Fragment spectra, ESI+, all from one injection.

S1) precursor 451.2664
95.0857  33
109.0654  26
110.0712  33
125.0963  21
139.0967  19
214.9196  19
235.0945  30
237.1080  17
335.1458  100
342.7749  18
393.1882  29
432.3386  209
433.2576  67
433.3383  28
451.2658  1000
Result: By mass alone: 125.0963 C8H13O+, 110.0712 C5H8N3+, 95.0857 C7H11+. Eluted at 3.7 min.

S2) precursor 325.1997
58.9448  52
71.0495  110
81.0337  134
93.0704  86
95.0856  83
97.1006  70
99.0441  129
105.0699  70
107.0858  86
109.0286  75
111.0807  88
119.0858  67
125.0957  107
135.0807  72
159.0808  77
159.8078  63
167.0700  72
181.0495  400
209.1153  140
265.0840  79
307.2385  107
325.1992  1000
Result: Ion formula probably C18H29O5+. A better scan would help confirm this. Eluted at 3.7 min.
Peaks: 325.1992: C18H29O5+ precursor | 181.0495: C9H9O4+ (C9H20O lost) | 167.0700: C9H11O3+ (C9H18O2 lost) | 159.0808: C11H11O+ (C7H18O4 lost) | 135.0807: C9H11O+ (C9H18O4 lost) | 125.0957: C8H13O+ | 119.0858: C9H11+ | 111.0807: C7H11O+ | 109.0286: C6H5O2+ | 107.0858: C8H11+ | 105.0699: C8H9+ | 99.0441: C5H7O2+ | 97.1006: C7H13+ | 95.0856: C7H11+ | 93.0704: C7H9+ | 81.0337: C5H5O+ | 71.0495: C4H7O+

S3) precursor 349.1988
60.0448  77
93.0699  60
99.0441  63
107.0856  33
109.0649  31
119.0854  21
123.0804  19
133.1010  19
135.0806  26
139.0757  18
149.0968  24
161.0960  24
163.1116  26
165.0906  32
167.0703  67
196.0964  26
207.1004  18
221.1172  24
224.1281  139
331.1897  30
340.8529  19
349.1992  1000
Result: Ion formula probably C20H29O5+. A better scan would help confirm this. Eluted at 3.8 min.
Peaks: 349.1992: C20H29O5+ precursor | 331.1897: C20H27O4+ (H2O lost) | 221.1172: C13H17O3+ (C7H12O2 lost) | 167.0703: C9H11O3+ (C11H18O2 lost) | 165.0906: C10H13O2+ (C10H16O3 lost) | 163.1116: C11H15O+ (C9H14O4 lost) | 161.0960: C11H13O+ (C9H16O4 lost) | 149.0968: C10H13O+ | 139.0757: C8H11O2+ | 135.0806: C9H11O+ | 133.1010: C10H13+ | 123.0804: C8H11O+ | 119.0854: C9H11+ | 109.0649: C7H9O+ | 107.0856: C8H11+ | 99.0441: C5H7O2+ | 93.0699: C7H9+

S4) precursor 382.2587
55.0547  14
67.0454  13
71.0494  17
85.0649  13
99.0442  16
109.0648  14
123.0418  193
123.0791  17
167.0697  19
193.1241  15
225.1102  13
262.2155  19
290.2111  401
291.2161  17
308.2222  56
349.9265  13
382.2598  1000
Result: C21H36NO5+; most likely C21H35NO5 as [M+H]+. No structure assigned. Eluted at 3.8 min.
Peaks: 382.2598: C21H36NO5+ precursor | 308.2222: C18H30NO3+ (C3H6O2 lost) | 290.2111: C18H28NO2+ (C3H8O3 lost) | 262.2155: C17H28NO+ (C4H8O4 lost) | 167.0697: C9H11O3+ | 99.0442: C5H7O2+ | 71.0494: C4H7O+

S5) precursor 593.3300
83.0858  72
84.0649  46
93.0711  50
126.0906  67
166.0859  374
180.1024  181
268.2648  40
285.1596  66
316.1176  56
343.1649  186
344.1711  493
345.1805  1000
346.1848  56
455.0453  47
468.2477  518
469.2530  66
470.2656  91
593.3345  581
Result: [M+H]+ of C33H44N4O6; best candidate, uncertain: Urobilinogen, CCC1=C(C)C(Cc2[nH]c(Cc3[nH]c(CC4NC(=O)C(C)=C4CC)c(C)c3CCC(=O)O)c(CCC(=O)O)c2C)NC1=O. Likely class: Tetrapyrroles and derivatives. Eluted at 3.8 min.
Chance of each structure for C33H44N4O6 [M+H]+: 52% Urobilinogen, CCC1=C(C)C(Cc2[nH]c(Cc3[nH]c(CC4NC(=O)C(C)=C4CC)c(C)c3CCC(=O)O)c(CCC(=O)O)c2C)NC1=O | 48% none of these
Peaks: 593.3345: C33H45N4O6+ precursor | 470.2656: C26H36N3O5+ (C7H9NO lost) | 468.2477: C26H34N3O5+ (C7H11NO lost) | 345.1805: C19H25N2O4+ | 343.1649: C19H23N2O4+ | 316.1176: C17H18NO5+ | 285.1596: C17H21N2O2+ | 180.1024: C10H14NO2+ | 166.0859: C9H12NO2+ | 126.0906: C7H12NO+ | 83.0858: C6H11+

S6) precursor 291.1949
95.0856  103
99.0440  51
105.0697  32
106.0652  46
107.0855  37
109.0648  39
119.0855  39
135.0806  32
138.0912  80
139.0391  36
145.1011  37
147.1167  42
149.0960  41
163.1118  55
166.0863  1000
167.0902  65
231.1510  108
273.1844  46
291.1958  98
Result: The ion is C18H27O3+. A better scan would help confirm this. Some main peaks are unassigned, so the spectrum may be mixed. Eluted at 3.8 min.

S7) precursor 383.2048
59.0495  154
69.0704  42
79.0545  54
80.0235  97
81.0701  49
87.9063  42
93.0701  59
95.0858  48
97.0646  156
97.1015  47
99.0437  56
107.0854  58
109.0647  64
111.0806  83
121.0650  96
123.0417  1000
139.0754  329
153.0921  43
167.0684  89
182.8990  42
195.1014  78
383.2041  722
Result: By mass alone: 139.0754 C8H11O2+, 121.0650 C8H9O+, 111.0806 C7H11O+, 109.0647 C7H9O+, 107.0854 C8H11+, 99.0437 C5H7O2+, 97.0646 C6H9O+, 93.0701 C7H9+, 79.0545 C6H7+, 59.0495 C3H7O+. Eluted at 3.8 min.

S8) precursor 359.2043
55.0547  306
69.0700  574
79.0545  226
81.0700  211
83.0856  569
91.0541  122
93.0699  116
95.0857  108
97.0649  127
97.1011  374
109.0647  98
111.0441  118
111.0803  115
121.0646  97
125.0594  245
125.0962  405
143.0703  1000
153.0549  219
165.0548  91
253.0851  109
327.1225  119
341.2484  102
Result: Ion formula probably C18H31O7+. A better scan would help confirm this. Eluted at 3.9 min.
Peaks: 165.0548: C9H9O3+ (C9H22O4 lost) | 153.0549: C8H9O3+ | 143.0703: C7H11O3+ | 125.0962: C8H13O+ | 125.0594: C7H9O2+ | 121.0646: C8H9O+ | 111.0803: C7H11O+ | 111.0441: C6H7O2+ | 109.0647: C7H9O+ | 97.1011: C7H13+ | 97.0649: C6H9O+ | 95.0857: C7H11+ | 93.0699: C7H9+ | 91.0541: C7H7+ | 83.0856: C6H11+ | 81.0700: C6H9+ | 79.0545: C6H7+ | 69.0700: C5H9+ | 55.0547: C4H7+

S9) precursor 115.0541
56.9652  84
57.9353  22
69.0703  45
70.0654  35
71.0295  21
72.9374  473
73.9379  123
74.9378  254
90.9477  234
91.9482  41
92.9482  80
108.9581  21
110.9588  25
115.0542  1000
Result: The ion is C9H7+. Another ion of the same compound would help confirm this. Eluted at 3.9 min.

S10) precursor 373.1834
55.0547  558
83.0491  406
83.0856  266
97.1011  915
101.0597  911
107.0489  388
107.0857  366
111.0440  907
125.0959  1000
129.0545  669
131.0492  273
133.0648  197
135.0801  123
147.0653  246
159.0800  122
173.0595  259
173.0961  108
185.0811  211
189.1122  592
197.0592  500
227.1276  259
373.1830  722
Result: By mass alone: 147.0653 C6H11O4+, 135.0801 C9H11O+, 129.0545 C6H9O3+, 125.0959 C8H13O+, 111.0440 C6H7O2+, 107.0857 C8H11+, 107.0489 C7H7O+, 101.0597 C5H9O2+, 97.1011 C7H13+, 83.0856 C6H11+, 83.0491 C5H7O+, 55.0547 C4H7+. Eluted at 3.9 min.

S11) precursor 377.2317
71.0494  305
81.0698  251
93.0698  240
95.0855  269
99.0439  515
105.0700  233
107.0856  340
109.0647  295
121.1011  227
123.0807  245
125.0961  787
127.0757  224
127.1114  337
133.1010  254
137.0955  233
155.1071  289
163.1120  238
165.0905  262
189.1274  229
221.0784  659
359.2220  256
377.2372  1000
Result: Ion formula probably C22H33O5+. Eluted at 3.9 min.
Peaks: 359.2220: C22H31O4+ (H2O lost) | 189.1274: C13H17O+ (C9H16O4 lost) | 165.0905: C10H13O2+ | 163.1120: C11H15O+ | 155.1071: C9H15O2+ | 137.0955: C9H13O+ | 133.1010: C10H13+ | 127.1114: C8H15O+ | 127.0757: C7H11O2+ | 125.0961: C8H13O+ | 123.0807: C8H11O+ | 121.1011: C9H13+ | 109.0647: C7H9O+ | 107.0856: C8H11+ | 105.0700: C8H9+ | 99.0439: C5H7O2+ | 95.0855: C7H11+ | 93.0698: C7H9+ | 81.0698: C6H9+ | 71.0494: C4H7O+

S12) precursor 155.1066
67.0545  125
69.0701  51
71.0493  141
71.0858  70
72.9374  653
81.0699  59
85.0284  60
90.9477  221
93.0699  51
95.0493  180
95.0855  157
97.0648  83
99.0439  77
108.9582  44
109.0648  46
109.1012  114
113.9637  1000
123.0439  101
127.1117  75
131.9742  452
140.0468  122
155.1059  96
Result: C9H15O2+; most likely C9H14O2 as [M+H]+. No structure assigned. Some main peaks are unassigned, so the spectrum may be mixed. Eluted at 4.0 min.

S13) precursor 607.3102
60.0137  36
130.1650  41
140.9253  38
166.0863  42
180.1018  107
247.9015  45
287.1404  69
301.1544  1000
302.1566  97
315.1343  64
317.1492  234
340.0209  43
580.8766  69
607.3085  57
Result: C33H43N4O7+; most likely C33H42N4O7 as [M+H]+. No structure assigned. Likely class: Tetrapyrroles and derivatives. Eluted at 4.0 min.
Peaks: 607.3085: C33H43N4O7+ precursor | 317.1492: C17H21N2O4+ | 315.1343: C17H19N2O4+ | 301.1544: C17H21N2O3+ | 180.1018: C10H14NO2+ | 166.0863: C9H12NO2+

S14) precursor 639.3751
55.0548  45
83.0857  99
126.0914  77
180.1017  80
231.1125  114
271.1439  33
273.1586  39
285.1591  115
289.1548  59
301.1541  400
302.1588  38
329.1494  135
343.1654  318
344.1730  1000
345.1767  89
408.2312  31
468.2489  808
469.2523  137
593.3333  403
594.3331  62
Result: Ion formula probably C35H51N4O7+. Likely class: Tetrapyrroles and derivatives. Eluted at 4.0 min.
Peaks: 593.3333: C33H45N4O6+ (C2H6O lost) | 468.2489: C26H34N3O5+ (C9H17NO2 lost) | 344.1730: C19H24N2O4+• | 343.1654: C19H23N2O4+ | 329.1494: C18H21N2O4+ | 301.1541: C17H21N2O3+ | 289.1548: C16H21N2O3+ | 285.1591: C17H21N2O2+ | 231.1125: C13H15N2O2+ | 180.1017: C10H14NO2+ | 126.0914: C7H12NO+ | 83.0857: C6H11+ | 55.0548: C4H7+

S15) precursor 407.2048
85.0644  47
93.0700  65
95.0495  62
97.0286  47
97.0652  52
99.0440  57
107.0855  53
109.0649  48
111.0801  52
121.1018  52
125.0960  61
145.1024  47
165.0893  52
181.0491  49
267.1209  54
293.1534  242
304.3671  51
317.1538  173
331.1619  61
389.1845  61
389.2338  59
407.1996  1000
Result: By mass alone: 125.0960 C8H13O+, 111.0801 C7H11O+, 109.0649 C7H9O+, 107.0855 C8H11+, 99.0440 C5H7O2+, 97.0652 C6H9O+, 97.0286 C5H5O2+, 95.0495 C6H7O+, 93.0700 C7H9+, 85.0644 C5H9O+. Eluted at 4.0 min.

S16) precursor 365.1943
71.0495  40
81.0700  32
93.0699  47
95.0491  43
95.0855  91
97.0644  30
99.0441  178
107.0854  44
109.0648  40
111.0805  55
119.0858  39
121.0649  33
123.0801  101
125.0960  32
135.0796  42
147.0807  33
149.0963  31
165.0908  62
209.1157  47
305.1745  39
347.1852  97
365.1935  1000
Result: Ion formula probably C20H29O6+. Eluted at 4.0 min.
Peaks: 365.1935: C20H29O6+ precursor | 347.1852: C20H27O5+ (H2O lost) | 305.1745: C18H25O4+ (C2H4O2 lost) | 165.0908: C10H13O2+ | 149.0963: C10H13O+ | 147.0807: C10H11O+ | 135.0796: C9H11O+ | 125.0960: C8H13O+ | 123.0801: C8H11O+ | 121.0649: C8H9O+ | 119.0858: C9H11+ | 111.0805: C7H11O+ | 109.0648: C7H9O+ | 107.0854: C8H11+ | 99.0441: C5H7O2+ | 97.0644: C6H9O+ | 95.0855: C7H11+ | 95.0491: C6H7O+ | 93.0699: C7H9+ | 81.0700: C6H9+ | 71.0495: C4H7O+

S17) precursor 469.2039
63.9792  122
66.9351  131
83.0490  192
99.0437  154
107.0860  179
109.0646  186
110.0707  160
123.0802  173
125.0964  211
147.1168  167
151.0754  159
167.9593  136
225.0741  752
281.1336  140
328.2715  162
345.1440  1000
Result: Ranked ion formulas (unconfirmed): C19H29N6O8+ (score 0.08, explains 85%). By mass alone: 151.0754 C9H11O2+, 147.1168 C11H15+, 125.0964 C8H13O+, 123.0802 C8H11O+, 110.0707 C5H8N3+, 109.0646 C7H9O+, 107.0860 C8H11+, 99.0437 C5H7O2+, 83.0490 C5H7O+. Eluted at 4.0 min.

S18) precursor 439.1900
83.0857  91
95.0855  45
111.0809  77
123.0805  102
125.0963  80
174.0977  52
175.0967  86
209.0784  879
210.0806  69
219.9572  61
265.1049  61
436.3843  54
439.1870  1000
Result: By mass alone: 125.0963 C8H13O+, 123.0805 C8H11O+, 111.0809 C7H11O+, 95.0855 C7H11+, 83.0857 C6H11+. Eluted at 4.0 min.

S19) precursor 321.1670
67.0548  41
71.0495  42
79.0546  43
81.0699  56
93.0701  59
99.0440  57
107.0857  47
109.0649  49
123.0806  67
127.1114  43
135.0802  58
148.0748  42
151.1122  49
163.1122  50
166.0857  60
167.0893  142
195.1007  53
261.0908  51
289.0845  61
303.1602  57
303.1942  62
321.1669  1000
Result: By mass alone: 163.1122 C11H15O+, 151.1122 C10H15O+, 135.0802 C9H11O+, 127.1114 C8H15O+, 123.0806 C8H11O+, 109.0649 C7H9O+, 107.0857 C8H11+, 99.0440 C5H7O2+, 93.0701 C7H9+, 81.0699 C6H9+, 79.0546 C6H7+, 71.0495 C4H7O+. Eluted at 4.0 min.

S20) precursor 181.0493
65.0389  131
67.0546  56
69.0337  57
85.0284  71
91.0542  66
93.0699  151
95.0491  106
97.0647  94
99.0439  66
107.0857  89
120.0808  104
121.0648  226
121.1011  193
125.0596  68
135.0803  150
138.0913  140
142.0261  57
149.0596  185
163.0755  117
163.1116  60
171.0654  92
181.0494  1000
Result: Losses from the precursor: C3H2O3 to 95.0491. By mass alone: 125.0596 C7H9O2+, 121.0648 C8H9O+, 99.0439 C5H7O2+, 95.0491 C6H7O+, 93.0699 C7H9+, 91.0542 C7H7+, 85.0284 C4H5O2+, 69.0337 C4H5O+, 67.0546 C5H7+, 65.0389 C5H5+. Eluted at 4.0 min.

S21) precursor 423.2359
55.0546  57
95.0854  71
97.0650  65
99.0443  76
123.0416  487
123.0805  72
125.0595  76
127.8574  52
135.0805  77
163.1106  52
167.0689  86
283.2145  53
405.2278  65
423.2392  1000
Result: By mass alone: 135.0805 C9H11O+, 125.0595 C7H9O2+, 123.0805 C8H11O+, 99.0443 C5H7O2+, 97.0650 C6H9O+, 95.0854 C7H11+, 55.0546 C4H7+. Eluted at 4.1 min.

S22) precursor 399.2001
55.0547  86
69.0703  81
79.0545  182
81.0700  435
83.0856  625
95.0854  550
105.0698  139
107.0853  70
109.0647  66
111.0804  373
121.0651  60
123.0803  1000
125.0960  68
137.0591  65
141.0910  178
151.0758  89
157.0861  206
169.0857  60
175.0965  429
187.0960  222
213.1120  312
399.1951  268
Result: Ion formula probably C20H31O8+. Eluted at 4.1 min.
Peaks: 213.1120: C11H17O4+ (C9H14O4 lost) | 187.0960: C9H15O4+ | 175.0965: C8H15O4+ | 169.0857: C9H13O3+ | 157.0861: C8H13O3+ | 151.0758: C9H11O2+ | 141.0910: C8H13O2+ | 137.0591: C8H9O2+ | 125.0960: C8H13O+ | 123.0803: C8H11O+ | 121.0651: C8H9O+ | 111.0804: C7H11O+ | 109.0647: C7H9O+ | 107.0853: C8H11+ | 105.0698: C8H9+ | 95.0854: C7H11+ | 83.0856: C6H11+ | 81.0700: C6H9+ | 79.0545: C6H7+ | 69.0703: C5H9+ | 55.0547: C4H7+

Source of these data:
Organism or sample type: Homo sapiens
Instrument: Q Exactive
Study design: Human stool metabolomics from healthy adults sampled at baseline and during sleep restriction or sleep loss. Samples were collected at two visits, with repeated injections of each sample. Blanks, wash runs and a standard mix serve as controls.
Time: visit 2
Treatment: sleep restriction/sleep loss
Method: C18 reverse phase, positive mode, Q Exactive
Extract: ethanol-water (9:1)
Material: stool
Project: ONR Primary - Stool
